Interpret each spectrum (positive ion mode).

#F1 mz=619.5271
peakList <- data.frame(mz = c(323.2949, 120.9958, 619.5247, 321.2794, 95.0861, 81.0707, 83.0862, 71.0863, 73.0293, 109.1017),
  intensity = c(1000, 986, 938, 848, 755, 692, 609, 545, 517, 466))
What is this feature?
Fragments with one fitting formula: 109.1017 C8H13+, 95.0861 C7H11+, 83.0862 C6H11+, 81.0707 C6H9+, 73.0293 C3H5O2+, 71.0863 C5H11+. No confident formula. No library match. Elutes at 9.4 min.

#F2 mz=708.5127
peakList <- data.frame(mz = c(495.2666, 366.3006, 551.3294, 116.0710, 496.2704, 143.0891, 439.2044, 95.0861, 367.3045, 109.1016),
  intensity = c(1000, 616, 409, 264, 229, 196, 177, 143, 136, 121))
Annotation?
Fragments with one fitting formula: 116.0710 C5H10NO2+, 109.1016 C8H13+, 95.0861 C7H11+. No confident formula. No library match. Elutes at 9.4 min.

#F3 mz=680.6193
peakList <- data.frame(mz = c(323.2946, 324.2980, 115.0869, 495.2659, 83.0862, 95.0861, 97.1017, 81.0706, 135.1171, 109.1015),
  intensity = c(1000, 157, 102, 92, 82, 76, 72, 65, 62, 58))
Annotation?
Best ion formula, uncertain: C42H82NO5+. (p = 0.56). Elutes at 9.4 min.
Chance of each structure for C42H78O5 [M+NH4]+: 25% CCCCCCCCC=CCCCCCCCC(=O)OCC(C)OCC(C)OC(=O)CCCCCCCC=CCCCCCCCC; 5% 1-(2-octadec-9-enoyloxypropoxy)propan-2-yl octadec-9-enoate, CCCCCCCCC=CCCCCCCCC(=O)OC(C)COCC(C)OC(=O)CCCCCCCC=CCCCCCCCC; 70% none of these
Fragment ions: 323.2946 C21H39O2+; 135.1171 C10H15+; 109.1015 C8H13+; 97.1017 C7H13+; 95.0861 C7H11+; 83.0862 C6H11+; 81.0706 C6H9+

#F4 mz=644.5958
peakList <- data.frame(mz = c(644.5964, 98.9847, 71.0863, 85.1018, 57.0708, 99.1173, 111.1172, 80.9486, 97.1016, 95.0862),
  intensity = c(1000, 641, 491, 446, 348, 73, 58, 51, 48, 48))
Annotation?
Tentatively the lipid Cer 40:1;O2 (C40H79NO3, [M+Na]+). This ion alone may not settle the call. (p = 0.56). Elutes at 9.4 min.
Fragment ions: 644.5964 C40H79NNaO3+ (precursor); 111.1172 C8H15+; 99.1173 C7H15+; 97.1016 C7H13+; 95.0862 C7H11+; 85.1018 C6H13+; 71.0863 C5H11+; 57.0708 C4H9+

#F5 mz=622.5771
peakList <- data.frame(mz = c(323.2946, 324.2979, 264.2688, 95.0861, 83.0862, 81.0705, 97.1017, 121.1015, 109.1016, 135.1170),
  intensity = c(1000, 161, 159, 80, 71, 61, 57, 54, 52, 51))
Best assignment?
Tentatively 2-[(Z)-octadec-6-enoyl]oxypropyl (Z)-octadec-6-enoate, CCCCCCCCCCCC=CCCCCC(=O)OCC(C)OC(=O)CCCCC=CCCCCCCCCCCC or a related isomer (C39H72O4, [M+NH4]+). (p = 0.52). Elutes at 9.4 min.
Fragment ions: 323.2946 C21H39O2+; 264.2688 C18H34N+; 135.1170 C10H15+; 121.1015 C9H13+; 109.1016 C8H13+; 97.1017 C7H13+; 95.0861 C7H11+; 83.0862 C6H11+; 81.0705 C6H9+

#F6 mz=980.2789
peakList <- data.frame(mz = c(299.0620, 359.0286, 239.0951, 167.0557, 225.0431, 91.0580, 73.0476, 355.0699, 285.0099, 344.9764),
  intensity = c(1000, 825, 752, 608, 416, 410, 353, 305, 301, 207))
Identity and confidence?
Likely siloxane background ion. (p = 0.95). Elutes at 9.4 min.

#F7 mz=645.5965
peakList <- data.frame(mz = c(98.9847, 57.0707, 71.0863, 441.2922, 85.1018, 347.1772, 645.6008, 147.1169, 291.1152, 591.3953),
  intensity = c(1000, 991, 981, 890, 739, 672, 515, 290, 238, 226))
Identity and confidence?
C39H82O4P+; most likely C39H81O4P as [M+H]+. No structure assigned. Class: Organic phosphoric acids and derivatives. (p = 0.74). Elutes at 9.4 min.
Chance of each structure for C39H81O4P [M+H]+: 6% tris(11-methyldodecyl) phosphate, CC(C)CCCCCCCCCCOP(=O)(OCCCCCCCCCCC(C)C)OCCCCCCCCCCC(C)C; 5% tritridecyl phosphate, CCCCCCCCCCCCCOP(=O)(OCCCCCCCCCCCCC)OCCCCCCCCCCCCC; 89% none of these
Fragment ions: 645.6008 C39H82O4P+ (precursor); 147.1169 C11H15+; 98.9847 H4O4P+; 85.1018 C6H13+; 71.0863 C5H11+; 57.0707 C4H9+

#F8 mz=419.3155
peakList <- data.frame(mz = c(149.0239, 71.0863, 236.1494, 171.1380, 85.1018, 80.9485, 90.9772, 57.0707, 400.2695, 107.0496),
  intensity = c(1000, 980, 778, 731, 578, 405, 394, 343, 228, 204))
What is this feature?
Fragments with one fitting formula: 107.0496 C7H7O+, 85.1018 C6H13+, 71.0863 C5H11+, 57.0707 C4H9+. No confident formula. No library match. Elutes at 9.4 min.

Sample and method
Organism: Mus musculus
Mass spectrometer: Q Exactive Plus
Sample: material: cells; strain: Neuro-2a; treatment: imidacloprid
Study: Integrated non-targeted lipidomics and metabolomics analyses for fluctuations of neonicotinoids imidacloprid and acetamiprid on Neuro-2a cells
